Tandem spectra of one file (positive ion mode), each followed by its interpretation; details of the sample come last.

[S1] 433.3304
98.9840	36
149.0233	100	C8H5O3+
158.8166	3
177.0264	7
210.9503	8
247.8642	3
248.9037	3
278.1696	3
285.9276	3
385.0632	3
Tentative composition C27H45O4+. Retention 22.7 min.
Structure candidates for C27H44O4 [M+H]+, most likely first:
2-O-decyl 1-O-nonyl benzene-1,2-dicarboxylate, CCCCCCCCCCOC(=O)c1ccccc1C(=O)OCCCCCCCCC, p=0.16
other, p=0.84

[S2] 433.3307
92.0491	3
98.9840	50
105.9346	3
136.9175	3
149.0232	100	C8H5O3+
177.0259	5
182.8597	3
208.9524	7
210.9503	7
252.7748	3
367.4376	3
431.7747	4
Tentative composition C27H45O4+. Retention 23.0 min.
Structure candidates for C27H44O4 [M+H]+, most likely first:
2-O-decyl 1-O-nonyl benzene-1,2-dicarboxylate, CCCCCCCCCCOC(=O)c1ccccc1C(=O)OCCCCCCCCC, p=0.16
other, p=0.84

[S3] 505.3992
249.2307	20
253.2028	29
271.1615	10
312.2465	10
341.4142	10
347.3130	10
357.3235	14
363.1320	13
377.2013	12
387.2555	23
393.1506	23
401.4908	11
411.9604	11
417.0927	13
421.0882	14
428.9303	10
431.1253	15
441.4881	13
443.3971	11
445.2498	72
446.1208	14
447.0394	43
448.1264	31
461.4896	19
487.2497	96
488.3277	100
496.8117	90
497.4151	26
Tentative composition C30H53N2O4+. A better scan would help confirm this. Some main peaks are unassigned, so the spectrum may be mixed. Retention 23.1 min.

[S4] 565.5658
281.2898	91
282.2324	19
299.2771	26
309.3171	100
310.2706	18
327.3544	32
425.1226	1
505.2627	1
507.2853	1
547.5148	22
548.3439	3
Composition C36H73N2O2+; not identified further. A better scan would help confirm this. Some main peaks are unassigned, so the spectrum may be mixed. Retention 22.8 min.

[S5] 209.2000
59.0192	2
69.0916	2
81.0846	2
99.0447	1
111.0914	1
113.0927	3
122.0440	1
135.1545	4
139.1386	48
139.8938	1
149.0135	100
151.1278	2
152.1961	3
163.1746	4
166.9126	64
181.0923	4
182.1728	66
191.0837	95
Tentative composition C13H25N2+. A better scan would help confirm this. Some main peaks are unassigned, so the spectrum may be mixed. Retention 23.4 min.

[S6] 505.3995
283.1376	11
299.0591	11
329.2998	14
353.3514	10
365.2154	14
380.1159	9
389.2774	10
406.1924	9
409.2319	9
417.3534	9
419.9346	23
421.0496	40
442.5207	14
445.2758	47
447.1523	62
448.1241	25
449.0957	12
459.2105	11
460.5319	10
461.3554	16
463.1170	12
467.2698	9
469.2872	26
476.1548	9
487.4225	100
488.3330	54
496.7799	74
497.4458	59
Tentative composition C30H53N2O4+. A better scan would help confirm this. Some main peaks are unassigned, so the spectrum may be mixed. Retention 22.7 min.

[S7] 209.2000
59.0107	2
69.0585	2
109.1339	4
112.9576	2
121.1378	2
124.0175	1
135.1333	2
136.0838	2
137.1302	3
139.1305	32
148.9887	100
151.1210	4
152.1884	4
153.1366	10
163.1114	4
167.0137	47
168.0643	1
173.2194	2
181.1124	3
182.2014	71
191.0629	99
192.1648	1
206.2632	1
Composition C13H25N2+; not identified further. A better scan would help confirm this. Some main peaks are unassigned, so the spectrum may be mixed. Retention 23.5 min.

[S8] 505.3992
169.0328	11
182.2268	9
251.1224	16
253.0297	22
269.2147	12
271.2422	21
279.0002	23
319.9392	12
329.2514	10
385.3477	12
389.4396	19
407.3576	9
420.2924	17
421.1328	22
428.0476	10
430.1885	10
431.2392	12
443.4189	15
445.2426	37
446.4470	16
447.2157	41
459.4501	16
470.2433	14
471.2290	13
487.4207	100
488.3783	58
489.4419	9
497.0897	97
Tentative composition C30H53N2O4+. A better scan would help confirm this. Retention 23.5 min.

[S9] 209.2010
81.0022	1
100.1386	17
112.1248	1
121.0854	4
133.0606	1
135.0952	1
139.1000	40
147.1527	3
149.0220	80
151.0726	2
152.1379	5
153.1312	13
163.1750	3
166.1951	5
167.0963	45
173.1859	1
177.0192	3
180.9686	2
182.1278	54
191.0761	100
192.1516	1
Composition C13H25N2+; not identified further. A better scan would help confirm this. Some main peaks are unassigned, so the spectrum may be mixed. Retention 23.0 min.

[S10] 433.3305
98.9839	50
105.8950	3
106.8763	3
113.0032	3
149.0233	100	C8H5O3+
177.0259	4
179.7819	3
188.9670	3
189.9153	3
194.7666	3
208.9528	8
209.8213	3
210.9499	9
233.1519	4
378.1375	3
386.7859	3
Tentative composition C27H45O4+. Retention 23.2 min.
Structure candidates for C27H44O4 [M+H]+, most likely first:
2-O-decyl 1-O-nonyl benzene-1,2-dicarboxylate, CCCCCCCCCCOC(=O)c1ccccc1C(=O)OCCCCCCCCC, p=0.16
other, p=0.84

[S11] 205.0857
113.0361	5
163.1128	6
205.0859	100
Tentative composition C12H13O3+. A better scan would help confirm this. Retention 23.1 min.

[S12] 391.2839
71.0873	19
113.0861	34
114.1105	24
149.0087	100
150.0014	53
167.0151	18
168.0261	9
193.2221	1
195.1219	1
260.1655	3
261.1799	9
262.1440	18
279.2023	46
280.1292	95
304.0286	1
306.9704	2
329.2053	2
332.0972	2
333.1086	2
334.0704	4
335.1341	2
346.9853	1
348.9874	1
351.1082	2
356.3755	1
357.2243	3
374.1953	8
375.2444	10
Tentative composition C24H39O4+. Some main peaks are unassigned, so the spectrum may be mixed. Retention 23.1 min.

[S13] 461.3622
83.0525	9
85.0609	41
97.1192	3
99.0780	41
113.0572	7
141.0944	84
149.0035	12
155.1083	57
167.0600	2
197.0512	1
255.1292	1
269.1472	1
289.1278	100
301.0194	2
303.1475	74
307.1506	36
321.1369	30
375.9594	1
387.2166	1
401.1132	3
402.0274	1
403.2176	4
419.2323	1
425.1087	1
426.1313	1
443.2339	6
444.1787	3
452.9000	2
Tentative composition C29H49O4+. A better scan would help confirm this. Some main peaks are unassigned, so the spectrum may be mixed. Retention 23.0 min.

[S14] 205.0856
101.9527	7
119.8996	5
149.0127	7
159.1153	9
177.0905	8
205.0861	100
Composition C12H13O3+; not identified further. A better scan would help confirm this. Retention 22.8 min.

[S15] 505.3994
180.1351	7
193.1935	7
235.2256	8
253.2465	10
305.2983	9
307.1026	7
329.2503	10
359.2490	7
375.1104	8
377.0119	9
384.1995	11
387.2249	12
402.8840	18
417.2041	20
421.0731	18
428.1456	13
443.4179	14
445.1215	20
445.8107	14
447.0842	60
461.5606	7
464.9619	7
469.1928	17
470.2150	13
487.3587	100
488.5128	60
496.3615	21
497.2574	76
Tentative composition C30H53N2O4+. A better scan would help confirm this. Some main peaks are unassigned, so the spectrum may be mixed. Retention 22.9 min.

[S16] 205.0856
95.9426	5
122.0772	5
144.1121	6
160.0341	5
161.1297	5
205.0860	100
Tentative composition C12H13O3+. A better scan would help confirm this. Retention 22.9 min.

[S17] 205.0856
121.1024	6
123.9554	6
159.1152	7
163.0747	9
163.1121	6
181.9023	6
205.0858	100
Tentative composition C12H13O3+. A better scan would help confirm this. Retention 23.3 min.

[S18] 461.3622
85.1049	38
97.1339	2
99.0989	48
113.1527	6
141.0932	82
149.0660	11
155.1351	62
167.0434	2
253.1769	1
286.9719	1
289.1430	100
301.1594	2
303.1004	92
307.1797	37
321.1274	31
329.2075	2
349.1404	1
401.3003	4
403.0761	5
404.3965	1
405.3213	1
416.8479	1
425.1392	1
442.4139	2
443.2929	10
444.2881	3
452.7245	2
Composition C29H49O4+; not identified further. A better scan would help confirm this. Some main peaks are unassigned, so the spectrum may be mixed. Retention 22.8 min.

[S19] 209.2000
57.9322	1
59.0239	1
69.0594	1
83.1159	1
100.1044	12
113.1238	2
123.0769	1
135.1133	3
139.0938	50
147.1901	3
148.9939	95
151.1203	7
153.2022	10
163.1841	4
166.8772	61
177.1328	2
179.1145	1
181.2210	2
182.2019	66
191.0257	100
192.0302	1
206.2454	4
Tentative composition C13H25N2+. A better scan would help confirm this. Some main peaks are unassigned, so the spectrum may be mixed. Retention 22.8 min.

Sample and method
Instrument: LTQ Velos ETD
Method: LC-MS/MS lipidomics, positive mode
Run type: blank
Title: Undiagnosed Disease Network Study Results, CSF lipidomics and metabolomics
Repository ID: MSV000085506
